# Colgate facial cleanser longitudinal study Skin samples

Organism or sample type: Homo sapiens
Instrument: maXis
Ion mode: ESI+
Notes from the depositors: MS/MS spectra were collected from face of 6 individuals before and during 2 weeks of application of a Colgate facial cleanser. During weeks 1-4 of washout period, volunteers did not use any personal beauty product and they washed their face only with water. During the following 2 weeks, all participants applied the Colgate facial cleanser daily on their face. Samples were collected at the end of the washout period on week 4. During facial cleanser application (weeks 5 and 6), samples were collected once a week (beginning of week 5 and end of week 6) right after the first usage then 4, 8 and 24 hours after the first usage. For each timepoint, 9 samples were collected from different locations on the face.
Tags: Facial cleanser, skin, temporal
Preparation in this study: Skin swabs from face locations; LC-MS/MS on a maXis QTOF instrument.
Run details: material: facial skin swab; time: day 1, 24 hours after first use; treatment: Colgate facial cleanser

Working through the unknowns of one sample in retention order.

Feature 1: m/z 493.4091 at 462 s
major (> 50 %) at m/z 493.409 [C27H57O7+ precursor]; 283.177 [C12H27O7+].
moderate (10–50 %) at m/z 133.088; 177.112; 299.298; 89.060; 284.180.
minor (≤ 10 %) at m/z 449.375; 141.166; 221.139; 255.271; 265.166 [C12H25O6+]; 344.323; 491.346; 127.150; 86.102; 139.151; 343.325.
Annotation: Best ion formula, uncertain: C27H57O7+. A better scan would help confirm this.
Possible structures for C27H56O7 [M+H]+ (probability): CCCCCCCCCCCCCCCOCCOCCOCCOCCOCCOCCO, p=0.13 | not listed, p=0.87

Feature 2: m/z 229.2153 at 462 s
major (> 50 %) at m/z 201.183 [C12H25O2+ loss of C2H4]; 229.217 [C14H29O2+ precursor].
moderate (10–50 %) at m/z 202.187; 101.057; 97.099.
minor (≤ 10 %) at m/z 97.060; 149.135; 163.149 [C12H19+ loss of C2H10O2]; 145.127; 163.937; 103.077; 149.079.
Annotation: Tentatively Ethyl dodecanoate, CCCCCCCCCCCC(=O)OCC or a related isomer (C14H28O2, [M+H]+). Likely class: Fatty Acyls. A better scan would help confirm this.
Possible structures for C14H28O2 [M+H]+ (probability): Ethyl dodecanoate, CCCCCCCCCCCC(=O)OCC, p=0.52 | not listed, p=0.48

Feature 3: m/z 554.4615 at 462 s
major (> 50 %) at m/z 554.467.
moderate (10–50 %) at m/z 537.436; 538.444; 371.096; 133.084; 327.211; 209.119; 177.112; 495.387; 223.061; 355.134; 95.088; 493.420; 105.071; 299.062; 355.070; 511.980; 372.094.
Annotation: Precursor loses NH3 to 537.436, C3H9N to 495.387.

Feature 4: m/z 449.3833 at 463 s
major (> 50 %) at m/z 449.385 [C25H53O6+ precursor]; 239.149 [C10H23O6+].
moderate (10–50 %) at m/z 133.085; 177.113; 299.295 [C19H39O2+]; 89.056.
minor (≤ 10 %) at m/z 240.149; 211.246; 195.124; 447.306; 127.149; 151.098; 117.089; 343.325; 300.296; 97.100 [C7H13+]; 395.294; 255.271.
Annotation: Likely formula C25H52O6 ([M+H]+, ion C25H53O6+). A better scan would help confirm this.
Possible structures for C25H52O6 [M+H]+ (probability): CCCCCCCCCCCCCCCOCCOCCOCCOCCOCCO, p=0.31 | CCCCCCCCOCCOCCOCCOCCOCCOCCCCCCC, p=0.06 | CCCCCCCCCCOCCOCCOCCOCCOCCOCCCCC, p=0.05 | not listed, p=0.58

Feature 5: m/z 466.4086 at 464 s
major (> 50 %) at m/z 449.383 [C25H53O6+ loss of NH3].
moderate (10–50 %) at m/z 450.384; 466.413 [C25H56NO6+ precursor]; 239.146; 133.085.
minor (≤ 10 %) at m/z 451.383; 405.360 [C23H49O5+ loss of C2H7NO]; 464.351; 195.121 [C8H19O5+]; 177.116; 139.097; 191.106; 343.325; 203.178; 89.057; 180.106; 211.236; 267.042.
Annotation: Best ion formula, uncertain: C25H56NO6+. Another ion of the same compound would help confirm this.

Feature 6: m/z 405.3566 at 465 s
major (> 50 %) at m/z 195.122 [C8H19O5+]; 405.356 [C23H49O5+ precursor].
moderate (10–50 %) at m/z 133.086; 89.060.
minor (≤ 10 %) at m/z 177.110; 127.151; 211.238; 299.291 [C19H39O2+]; 117.089; 212.254; 360.332; 141.164 [C10H21+]; 151.097 [C6H15O4+]; 197.120; 403.267; 161.129; 165.103; 111.081.
Annotation: Tentatively 2-[2-[2-(2-pentadecoxyethoxy)ethoxy]ethoxy]ethanol, CCCCCCCCCCCCCCCOCCOCCOCCOCCO or a related isomer (C23H48O5, [M+H]+).
Possible structures for C23H48O5 [M+H]+ (probability): 2-[2-[2-(2-pentadecoxyethoxy)ethoxy]ethoxy]ethanol, CCCCCCCCCCCCCCCOCCOCCOCCOCCO, p=0.63 | not listed, p=0.37

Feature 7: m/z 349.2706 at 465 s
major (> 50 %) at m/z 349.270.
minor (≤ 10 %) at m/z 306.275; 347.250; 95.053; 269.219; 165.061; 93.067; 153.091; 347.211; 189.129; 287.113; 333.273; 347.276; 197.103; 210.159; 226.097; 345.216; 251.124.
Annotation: Best ion formula, uncertain: C22H37O3+. A better scan would help confirm this.

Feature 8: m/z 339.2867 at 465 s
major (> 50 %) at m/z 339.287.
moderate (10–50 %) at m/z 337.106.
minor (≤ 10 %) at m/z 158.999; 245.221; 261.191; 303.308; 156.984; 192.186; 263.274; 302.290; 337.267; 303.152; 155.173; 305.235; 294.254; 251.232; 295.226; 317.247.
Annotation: Best ion formula, uncertain: C21H39O3+. A better scan would help confirm this.

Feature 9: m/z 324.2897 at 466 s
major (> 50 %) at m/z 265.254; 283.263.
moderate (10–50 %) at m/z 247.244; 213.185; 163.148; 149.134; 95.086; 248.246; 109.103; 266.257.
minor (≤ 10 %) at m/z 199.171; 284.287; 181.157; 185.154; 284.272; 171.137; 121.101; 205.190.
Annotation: Ion formula C20H38NO2+; adduct and structure open. A better scan would help confirm this.

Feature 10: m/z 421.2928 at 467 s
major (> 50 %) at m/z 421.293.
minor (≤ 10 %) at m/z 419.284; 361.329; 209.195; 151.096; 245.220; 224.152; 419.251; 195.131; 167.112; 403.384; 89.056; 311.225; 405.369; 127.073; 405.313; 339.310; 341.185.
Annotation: Best ion formula, uncertain: C23H42NaO5+. Another ion of the same compound would help confirm this.

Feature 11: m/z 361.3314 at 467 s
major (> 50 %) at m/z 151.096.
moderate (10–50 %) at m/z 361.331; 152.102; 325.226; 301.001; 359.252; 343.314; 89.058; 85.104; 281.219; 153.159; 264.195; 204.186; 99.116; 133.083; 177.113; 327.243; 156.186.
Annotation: Best ion formula, uncertain: C21H45O4+. A better scan would help confirm this. Some main peaks are unassigned, so the spectrum may be mixed.

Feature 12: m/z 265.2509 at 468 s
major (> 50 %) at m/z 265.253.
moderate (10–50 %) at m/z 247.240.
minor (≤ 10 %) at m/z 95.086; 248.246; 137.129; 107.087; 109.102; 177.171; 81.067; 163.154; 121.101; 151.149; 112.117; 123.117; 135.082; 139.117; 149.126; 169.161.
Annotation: Ion formula C18H33O+; adduct and structure open.

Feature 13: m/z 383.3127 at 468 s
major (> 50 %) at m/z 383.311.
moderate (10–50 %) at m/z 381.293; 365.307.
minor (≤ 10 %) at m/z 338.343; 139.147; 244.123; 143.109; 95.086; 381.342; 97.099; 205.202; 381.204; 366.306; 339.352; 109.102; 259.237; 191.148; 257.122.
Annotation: By mass alone: 139.147 C10H19+, 109.102 C8H13+, 95.086 C7H11+.

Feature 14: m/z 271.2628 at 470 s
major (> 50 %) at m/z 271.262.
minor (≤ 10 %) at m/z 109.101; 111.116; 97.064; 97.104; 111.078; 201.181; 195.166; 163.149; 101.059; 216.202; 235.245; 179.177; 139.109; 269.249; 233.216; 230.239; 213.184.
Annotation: Likely formula C17H34O2 ([M+H]+, ion C17H35O2+).

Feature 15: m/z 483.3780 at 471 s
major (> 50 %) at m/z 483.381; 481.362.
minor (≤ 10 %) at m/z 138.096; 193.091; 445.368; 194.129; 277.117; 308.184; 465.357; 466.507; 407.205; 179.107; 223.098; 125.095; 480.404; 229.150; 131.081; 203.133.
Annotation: Best ion formula, uncertain: C30H52NaO3+. A better scan would help confirm this.

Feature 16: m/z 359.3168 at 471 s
major (> 50 %) at m/z 341.306 [C21H41O3+ loss of H2O]; 267.268 [C18H35O+ loss of C3H8O3].
moderate (10–50 %) at m/z 249.257 [C18H33+]; 342.309; 268.273; 285.283; 137.132 [C10H17+]; 123.114; 127.147 [C9H19+]; 95.085 [C7H11+].
minor (≤ 10 %) at m/z 85.103; 237.196; 99.078; 164.076; 157.156; 298.247; 281.168; 357.294.
Annotation: Likely formula C21H42O4 ([M+H]+, ion C21H43O4+). A better scan would help confirm this.

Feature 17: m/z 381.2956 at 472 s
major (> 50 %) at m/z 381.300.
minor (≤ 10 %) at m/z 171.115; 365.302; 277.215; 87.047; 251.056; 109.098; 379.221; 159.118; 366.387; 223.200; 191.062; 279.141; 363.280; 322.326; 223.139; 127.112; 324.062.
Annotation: Ion formula C21H42NaO4+; adduct and structure open. Another ion of the same compound would help confirm this.

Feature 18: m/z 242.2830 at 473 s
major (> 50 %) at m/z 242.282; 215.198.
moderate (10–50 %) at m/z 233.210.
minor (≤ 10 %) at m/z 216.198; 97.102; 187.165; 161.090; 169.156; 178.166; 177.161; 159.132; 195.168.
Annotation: Best ion formula, uncertain: C16H36N+.

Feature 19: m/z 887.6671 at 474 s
major (> 50 %) at m/z 173.154 [C10H21O2+]; 231.195 [C13H27O3+].
moderate (10–50 %) at m/z 115.113; 289.237 [C16H33O4+]; 249.205 [C13H29O4+]; 887.665 [C46H95O15+ precursor]; 117.091 [C6H13O2+]; 191.165 [C10H23O3+]; 347.277 [C19H39O5+].
minor (≤ 10 %) at m/z 174.158; 307.247 [C16H35O5+]; 175.133 [C9H19O3+]; 232.203; 233.169; 291.215 [C15H31O5+]; 481.369; 368.276; 159.139.
Annotation: Best ion formula, uncertain: C46H95O15+. Likely class: Organooxygen compounds.
Possible structures for C46H94O15 [M+H]+ (probability): CCCCOCC(C)OCC(C)OCC(C)OCC(C)OCC(C)OCC(C)OCC(C)OCC(C)OCC(C)OCC(C)OCC(C)OCC(C)OCC(C)OCC(C)O, p=0.37 | CCCCOC(C)COC(C)COC(C)COC(C)COC(C)COC(C)COC(C)COC(C)COC(C)COC(C)COC(C)COC(C)COC(C)COC(C)CO, p=0.14 | not listed, p=0.49

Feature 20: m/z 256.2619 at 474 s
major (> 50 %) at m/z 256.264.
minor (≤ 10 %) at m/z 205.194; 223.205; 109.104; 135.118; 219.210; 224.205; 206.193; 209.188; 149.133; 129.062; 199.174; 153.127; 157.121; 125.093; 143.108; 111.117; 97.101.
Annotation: Best ion formula, uncertain: C16H34NO+. A better scan would help confirm this.

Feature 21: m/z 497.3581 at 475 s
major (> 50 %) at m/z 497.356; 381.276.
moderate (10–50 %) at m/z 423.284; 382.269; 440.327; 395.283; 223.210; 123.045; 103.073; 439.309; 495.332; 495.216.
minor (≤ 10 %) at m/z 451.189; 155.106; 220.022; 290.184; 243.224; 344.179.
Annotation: Ion formula C30H50NaO4+; adduct and structure open. A better scan would help confirm this.

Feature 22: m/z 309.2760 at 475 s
major (> 50 %) at m/z 291.268 [C20H35O+ loss of H2O]; 309.276 [C20H37O2+ precursor]; 273.258 [C20H33+ loss of 2 H2O]; 95.086 [C7H11+]; 292.274; 97.102 [C7H13+]; 247.244.
moderate (10–50 %) at m/z 137.133 [C10H17+]; 179.138; 207.173 [C14H23O+]; 152.150; 225.222 [C15H29O+ loss of C5H8O]; 165.128 [C11H17O+]; 225.186; 165.166; 125.128; 208.181; 106.014.
Annotation: Best ion formula, uncertain: C20H37O2+.

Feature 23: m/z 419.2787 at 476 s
major (> 50 %) at m/z 253.216 [C16H29O2+]; 149.059 [C9H9O2+].
moderate (10–50 %) at m/z 417.300; 254.218; 150.062.
minor (≤ 10 %) at m/z 113.096 [C7H13O+]; 105.032 [C7H5O+]; 295.249; 209.184; 157.123 [C9H17O2+]; 127.109; 89.058; 95.084 [C7H11+]; 362.298; 381.306; 211.103; 276.235; 419.276 [C25H39O5+ precursor].
Annotation: Best ion formula, uncertain: C25H39O5+. A better scan would help confirm this.

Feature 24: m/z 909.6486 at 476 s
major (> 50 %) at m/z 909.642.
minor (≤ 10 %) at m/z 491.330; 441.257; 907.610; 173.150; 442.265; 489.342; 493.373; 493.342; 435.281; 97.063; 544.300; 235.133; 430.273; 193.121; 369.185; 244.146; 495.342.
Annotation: Best ion formula, uncertain: C46H94NaO15+. Another ion of the same compound would help confirm this.

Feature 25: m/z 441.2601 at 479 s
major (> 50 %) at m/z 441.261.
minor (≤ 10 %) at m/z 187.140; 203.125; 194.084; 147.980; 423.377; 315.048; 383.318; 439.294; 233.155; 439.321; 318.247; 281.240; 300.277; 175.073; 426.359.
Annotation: Best ion formula, uncertain: C27H37O5+. A better scan would help confirm this.
